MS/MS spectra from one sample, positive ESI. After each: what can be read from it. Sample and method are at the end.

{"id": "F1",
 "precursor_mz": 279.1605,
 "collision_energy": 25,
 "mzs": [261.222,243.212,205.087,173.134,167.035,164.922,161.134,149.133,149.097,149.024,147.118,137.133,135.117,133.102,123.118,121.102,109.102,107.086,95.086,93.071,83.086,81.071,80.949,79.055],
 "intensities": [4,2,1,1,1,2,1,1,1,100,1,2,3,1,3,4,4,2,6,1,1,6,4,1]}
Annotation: Likely formula C16H22O4 ([M+H]+, ion C16H23O4+). Class: Benzene and substituted derivatives. RT 21.9 min.
Chance of each structure for C16H22O4 [M+H]+: 0.30 Dibutyl phthalate, CCCCOC(=O)c1ccccc1C(=O)OCCCC; 0.07 Diisobutyl phthalate, CC(C)COC(=O)c1ccccc1C(=O)OCC(C)C; 0.05 MEHP, CCCCC(CC)COC(=O)c1ccccc1C(=O)O; 0.58 other
Fragment ions: 81.071: C6H9+; 95.086: C7H11+; 149.024: C8H5O3+

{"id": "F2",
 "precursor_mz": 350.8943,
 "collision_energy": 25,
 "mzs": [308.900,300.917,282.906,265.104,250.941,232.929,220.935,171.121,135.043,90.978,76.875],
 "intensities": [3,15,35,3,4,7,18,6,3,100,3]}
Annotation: Likely inorganic or metal-containing ion. RT 21.9 min.

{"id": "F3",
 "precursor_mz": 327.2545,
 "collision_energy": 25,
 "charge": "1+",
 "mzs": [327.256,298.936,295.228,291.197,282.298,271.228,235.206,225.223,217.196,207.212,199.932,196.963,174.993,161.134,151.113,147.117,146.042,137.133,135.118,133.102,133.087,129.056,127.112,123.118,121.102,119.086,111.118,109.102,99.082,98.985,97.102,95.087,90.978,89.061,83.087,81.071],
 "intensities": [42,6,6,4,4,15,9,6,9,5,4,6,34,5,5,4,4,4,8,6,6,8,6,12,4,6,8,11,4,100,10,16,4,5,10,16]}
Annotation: The ion is C19H35O4+. This scan alone may not settle the call. RT 21.9 min.

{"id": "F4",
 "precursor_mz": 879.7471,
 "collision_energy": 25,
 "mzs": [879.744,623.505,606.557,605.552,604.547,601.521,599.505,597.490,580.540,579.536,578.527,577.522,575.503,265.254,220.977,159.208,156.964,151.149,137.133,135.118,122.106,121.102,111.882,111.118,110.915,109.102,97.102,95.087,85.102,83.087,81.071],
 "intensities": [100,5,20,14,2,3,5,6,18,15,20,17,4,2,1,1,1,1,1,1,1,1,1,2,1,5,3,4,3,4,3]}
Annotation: The ion is C55H100NaO6+. Class: Glycerolipids. This scan alone may not settle the call. The spectrum may be mixed. RT 21.9 min.
Fragment ions: 81.071: C6H9+; 83.087: C6H11+; 85.102: C6H13+; 95.087: C7H11+; 97.102: C7H13+; 109.102: C8H13+; 111.118: C8H15+; 121.102: C9H13+; 135.118: C10H15+; 137.133: C10H17+; 151.149: C11H19+; 265.254: C18H33O+; 579.536: C35H72NaO4+; 597.490: C37H66NaO4+; 599.505: C37H68NaO4+; 601.521: C37H70NaO4+; 605.552: C37H74NaO4+; 623.505: C39H68NaO4+; 879.744: precursor

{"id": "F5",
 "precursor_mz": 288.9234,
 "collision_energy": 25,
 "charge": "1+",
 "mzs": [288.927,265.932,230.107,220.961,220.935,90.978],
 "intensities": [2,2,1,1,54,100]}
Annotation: Likely inorganic or metal-containing ion. RT 21.9 min.

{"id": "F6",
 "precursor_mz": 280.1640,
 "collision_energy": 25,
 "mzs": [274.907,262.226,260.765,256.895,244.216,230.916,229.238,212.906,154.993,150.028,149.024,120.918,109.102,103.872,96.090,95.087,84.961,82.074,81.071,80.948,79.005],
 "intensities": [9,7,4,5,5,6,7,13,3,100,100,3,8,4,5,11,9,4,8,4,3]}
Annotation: The ion is C16H23O4+. What was isolated is the M+1 isotope of that ion. RT 22.0 min.

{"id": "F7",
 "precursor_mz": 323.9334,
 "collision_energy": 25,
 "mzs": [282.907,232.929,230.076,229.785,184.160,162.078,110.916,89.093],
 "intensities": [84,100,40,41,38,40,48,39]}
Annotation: Likely inorganic or metal-containing ion. This scan alone may not settle the call. RT 22.0 min.

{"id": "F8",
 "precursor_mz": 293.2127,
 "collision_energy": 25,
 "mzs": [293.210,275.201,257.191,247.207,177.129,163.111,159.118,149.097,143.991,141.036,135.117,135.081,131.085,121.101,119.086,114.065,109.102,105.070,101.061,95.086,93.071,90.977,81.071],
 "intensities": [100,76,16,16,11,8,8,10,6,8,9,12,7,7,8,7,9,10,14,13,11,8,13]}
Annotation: Small ions: 159.118 C12H15+, 135.117 C10H15+, 135.081 C9H11O+, 109.102 C8H13+, 105.070 C8H9+, 101.061 C5H9O2+, 95.086 C7H11+, 93.071 C7H9+, 81.071 C6H9+. RT 22.0 min.

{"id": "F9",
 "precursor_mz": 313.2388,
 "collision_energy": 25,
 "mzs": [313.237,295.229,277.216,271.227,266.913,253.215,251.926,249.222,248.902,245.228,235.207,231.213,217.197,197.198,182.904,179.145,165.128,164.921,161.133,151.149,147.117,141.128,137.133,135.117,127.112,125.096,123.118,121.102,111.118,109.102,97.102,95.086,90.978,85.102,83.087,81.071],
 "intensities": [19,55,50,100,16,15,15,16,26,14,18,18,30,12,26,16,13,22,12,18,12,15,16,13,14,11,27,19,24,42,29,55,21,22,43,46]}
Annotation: The ion is C18H33O4+. The spectrum may be mixed. RT 22.0 min.
Fragment ions: 81.071: C6H9+; 83.087: C6H11+; 85.102: C6H13+; 95.086: C7H11+; 97.102: C7H13+; 109.102: C8H13+; 111.118: C8H15+; 121.102: C9H13+; 123.118: C9H15+; 125.096: C8H13O+; 127.112: C8H15O+; 135.117: C10H15+; 137.133: C10H17+; 141.128: C9H17O+; 147.117: C11H15+; 151.149: C11H19+; 161.133: C12H17+; 179.145: C12H19O+; 217.197: C16H25+ loss of C2H8O4; 231.213: C17H27+ loss of CH6O4; 235.207: C16H27O+ loss of C2H6O3; 295.229: C18H31O3+ loss of H2O; 313.237: precursor

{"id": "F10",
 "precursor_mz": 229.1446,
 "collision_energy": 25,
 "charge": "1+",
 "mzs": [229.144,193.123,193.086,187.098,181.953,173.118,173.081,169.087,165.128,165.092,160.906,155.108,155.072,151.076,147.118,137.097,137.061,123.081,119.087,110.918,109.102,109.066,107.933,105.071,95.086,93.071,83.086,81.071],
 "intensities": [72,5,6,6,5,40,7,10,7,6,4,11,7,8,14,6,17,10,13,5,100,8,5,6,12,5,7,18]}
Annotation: Tentative formulas, best first: C12H21O4+, score 0.82. Top candidate: [M+H]+ of C12H20O4. Assuming C12H21O4+: assigned ions: 193.123 C12H17O2+, 187.098 C9H15O4+, 173.118 C9H17O3+, 169.087 C9H13O3+, 165.128 C11H17O+, 165.092 C10H13O2+, 155.108 C9H15O2+, 155.072 C8H11O3+, 151.076 C9H11O2+, 147.118 C11H15+, 137.097 C9H13O+, 123.081 C8H11O+, 119.087 C9H11+, 109.102 C8H13+, 109.066 C7H9O+, 105.071 C8H9+, 95.086 C7H11+, 93.071 C7H9+, 83.086 C6H11+, 81.071 C6H9+. RT 22.0 min.

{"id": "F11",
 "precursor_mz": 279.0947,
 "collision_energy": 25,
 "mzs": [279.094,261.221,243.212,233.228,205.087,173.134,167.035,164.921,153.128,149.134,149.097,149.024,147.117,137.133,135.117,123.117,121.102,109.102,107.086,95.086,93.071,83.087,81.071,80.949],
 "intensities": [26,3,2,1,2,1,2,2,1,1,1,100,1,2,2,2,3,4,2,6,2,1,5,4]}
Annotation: Best ion formula, uncertain: C18H16OP+. The call may need more than this one scan. Some main peaks are unassigned, so the spectrum may be mixed. The spectrum may be mixed. RT 22.0 min.

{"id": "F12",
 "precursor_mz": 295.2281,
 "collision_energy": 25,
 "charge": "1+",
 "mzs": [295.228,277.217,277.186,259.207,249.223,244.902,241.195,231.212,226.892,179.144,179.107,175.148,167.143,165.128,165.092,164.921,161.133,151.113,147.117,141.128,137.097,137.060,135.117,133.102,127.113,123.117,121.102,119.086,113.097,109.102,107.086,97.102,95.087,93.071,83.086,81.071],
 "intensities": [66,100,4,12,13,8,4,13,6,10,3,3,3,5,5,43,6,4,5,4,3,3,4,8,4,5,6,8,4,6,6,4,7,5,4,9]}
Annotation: The ion is C18H31O3+. RT 22.0 min.

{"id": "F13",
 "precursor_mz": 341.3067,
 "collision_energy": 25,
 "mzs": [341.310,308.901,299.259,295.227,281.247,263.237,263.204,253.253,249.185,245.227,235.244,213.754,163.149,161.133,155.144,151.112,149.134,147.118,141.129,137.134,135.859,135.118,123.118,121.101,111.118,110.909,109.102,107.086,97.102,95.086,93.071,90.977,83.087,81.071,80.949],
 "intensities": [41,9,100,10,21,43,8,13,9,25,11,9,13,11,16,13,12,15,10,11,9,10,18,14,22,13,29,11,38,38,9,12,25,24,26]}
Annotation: The ion is C21H41O3+. Possibly formed in the source. RT 22.0 min.
Fragment ions: 81.071: C6H9+; 83.087: C6H11+; 93.071: C7H9+; 95.086: C7H11+; 97.102: C7H13+; 107.086: C8H11+; 109.102: C8H13+; 111.118: C8H15+; 123.118: C9H15+; 135.118: C10H15+; 137.134: C10H17+; 141.129: C9H17O+; 147.118: C11H15+; 149.134: C11H17+; 151.112: C10H15O+; 155.144: C10H19O+; 163.149: C12H19+; 235.244: C17H31+; 341.310: precursor

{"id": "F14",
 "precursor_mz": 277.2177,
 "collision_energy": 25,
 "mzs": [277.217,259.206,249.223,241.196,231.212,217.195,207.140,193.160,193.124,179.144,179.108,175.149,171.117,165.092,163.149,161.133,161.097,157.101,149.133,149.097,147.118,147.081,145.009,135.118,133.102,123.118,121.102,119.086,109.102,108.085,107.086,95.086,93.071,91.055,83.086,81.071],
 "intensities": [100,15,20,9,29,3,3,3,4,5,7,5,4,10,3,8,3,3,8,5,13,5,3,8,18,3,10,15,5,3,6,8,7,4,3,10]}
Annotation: Tentative formulas, best first: C18H29O2+, score 0.94. Assuming C18H29O2+: assigned ions: 249.223 C17H29O+, 231.212 C17H27+, 207.140 C13H19O2+, 193.160 C13H21O+, 193.124 C12H17O2+, 179.144 C12H19O+, 179.108 C11H15O2+, 175.149 C13H19+, 165.092 C10H13O2+, 163.149 C12H19+, 161.097 C11H13O+, 149.133 C11H17+, 149.097 C10H13O+, 147.118 C11H15+, 147.081 C10H11O+, 135.118 C10H15+, 133.102 C10H13+, 123.118 C9H15+, 121.102 C9H13+, 119.086 C9H11+, 109.102 C8H13+, 107.086 C8H11+, 95.086 C7H11+, 93.071 C7H9+, 91.055 C7H7+, 83.086 C6H11+, 81.071 C6H9+. Precursor loses CO to 249.223, CH2O2 to 231.212. RT 22.1 min.

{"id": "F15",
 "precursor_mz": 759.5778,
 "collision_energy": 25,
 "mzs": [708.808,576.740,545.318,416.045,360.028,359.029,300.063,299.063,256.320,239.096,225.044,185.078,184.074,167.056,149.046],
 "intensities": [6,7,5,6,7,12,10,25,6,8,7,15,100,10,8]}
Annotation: Likely the lipid PC 34:2 (C42H80NO8P, [M+H]+). What was isolated is the M+1 isotope of that ion. RT 22.1 min.

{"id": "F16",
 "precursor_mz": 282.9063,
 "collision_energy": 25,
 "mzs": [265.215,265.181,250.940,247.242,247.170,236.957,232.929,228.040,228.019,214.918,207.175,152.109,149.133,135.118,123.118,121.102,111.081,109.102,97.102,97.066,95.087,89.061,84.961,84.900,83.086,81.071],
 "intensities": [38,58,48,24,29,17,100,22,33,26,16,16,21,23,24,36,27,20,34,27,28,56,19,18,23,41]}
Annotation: Small ions: 81.071 C6H9+. The spectrum may be mixed. RT 22.1 min.

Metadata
Organism: Mus musculus
Acquired on: Thermo Q Exactive Plus Orbitrap
Sample: treatment: normal diet; time: 16 weeks; method: positive mode, reversed phase C18; genotype: LBP overexpression knock-in (LBP KI/KI); material: liver
Data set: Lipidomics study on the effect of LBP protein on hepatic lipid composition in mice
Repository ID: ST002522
